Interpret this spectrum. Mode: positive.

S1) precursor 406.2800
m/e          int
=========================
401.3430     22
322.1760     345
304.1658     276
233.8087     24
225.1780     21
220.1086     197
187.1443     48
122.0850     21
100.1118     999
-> Fragments with one fitting formula: 100.1118 C6H14N+. Formula candidates: C20H40NO7+ (37% of fragment height). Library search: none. tR 241 s.

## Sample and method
Organism: Homo sapiens
MS platform: LTQ Orbitrap Velos
Material: primary lung fibroblasts
Method: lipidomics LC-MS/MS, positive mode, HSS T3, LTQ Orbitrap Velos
Treatment: icMERS-CoV infection
Time: 36 h
Title: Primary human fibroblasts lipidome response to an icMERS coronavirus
